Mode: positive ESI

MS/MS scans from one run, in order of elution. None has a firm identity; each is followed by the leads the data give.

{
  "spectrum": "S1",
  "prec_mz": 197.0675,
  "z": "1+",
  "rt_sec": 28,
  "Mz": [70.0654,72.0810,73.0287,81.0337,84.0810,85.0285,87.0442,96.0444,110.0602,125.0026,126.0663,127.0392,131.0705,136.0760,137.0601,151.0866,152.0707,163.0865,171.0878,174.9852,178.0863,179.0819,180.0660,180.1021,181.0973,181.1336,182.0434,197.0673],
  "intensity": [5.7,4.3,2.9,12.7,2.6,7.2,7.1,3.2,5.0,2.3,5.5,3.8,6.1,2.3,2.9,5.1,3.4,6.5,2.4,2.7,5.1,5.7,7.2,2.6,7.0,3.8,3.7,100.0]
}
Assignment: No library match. No formula scored well. Low-mass fragments fit 152.0707 C8H10NO2+, 137.0601 C8H9O2+, 136.0760 C8H10NO+, 131.0705 C6H11O3+, 127.0392 C6H7O3+, 126.0663 C5H8N3O+, 96.0444 C5H6NO+, 87.0442 C4H7O2+, 84.0810 C5H10N+, 81.0337 C5H5O+, 73.0287 C3H5O2+, 72.0810 C4H10N+, 70.0654 C4H8N+. Often a marker: 136.0760 (tyrosine immonium), 84.0810 (lysine or pipecolate immonium), 70.0654 (proline immonium); isomers are possible.

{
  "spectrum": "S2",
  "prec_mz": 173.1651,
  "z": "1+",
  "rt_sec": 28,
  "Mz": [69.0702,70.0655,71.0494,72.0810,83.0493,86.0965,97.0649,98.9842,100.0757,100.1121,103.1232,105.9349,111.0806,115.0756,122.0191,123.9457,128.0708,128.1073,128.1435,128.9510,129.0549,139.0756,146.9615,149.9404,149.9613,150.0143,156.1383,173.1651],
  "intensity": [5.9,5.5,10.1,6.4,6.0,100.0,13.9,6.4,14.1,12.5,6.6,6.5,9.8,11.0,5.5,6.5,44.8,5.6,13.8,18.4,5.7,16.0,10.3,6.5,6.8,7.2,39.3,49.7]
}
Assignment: Ion C9H21N2O+, likely [M+H]+ of C9H20N2O; structure open. This scan alone may not settle the call.
Assigned peaks: 69.0702 = C5H9+ | 70.0655 = C4H8N+ | 71.0494 = C4H7O+ | 72.0810 = C4H10N+ | 83.0493 = C5H7O+ loss of C4H14N2 | 86.0965 = C5H12N+ loss of C4H9NO | 100.0757 = C5H10NO+ loss of C4H11N | 100.1121 = C6H14N+ loss of C3H7NO | 103.1232 = C5H15N2+ loss of C4H6O | 128.1073 = C7H14NO+ loss of C2H7N | 128.1435 = C8H18N+ loss of CH3NO | 156.1383 = C9H18NO+ loss of NH3 | 173.1651 = C9H21N2O+ (precursor)

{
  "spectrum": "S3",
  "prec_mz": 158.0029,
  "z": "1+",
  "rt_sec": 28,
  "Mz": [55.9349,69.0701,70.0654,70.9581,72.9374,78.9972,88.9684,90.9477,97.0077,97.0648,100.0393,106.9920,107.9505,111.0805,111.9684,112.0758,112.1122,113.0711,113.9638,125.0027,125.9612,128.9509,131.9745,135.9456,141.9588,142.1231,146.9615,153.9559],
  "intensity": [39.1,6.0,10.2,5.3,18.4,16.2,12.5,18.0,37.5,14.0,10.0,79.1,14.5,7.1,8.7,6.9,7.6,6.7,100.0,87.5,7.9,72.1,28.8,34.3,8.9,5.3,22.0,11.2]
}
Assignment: Reads as inorganic or metal-containing ion.
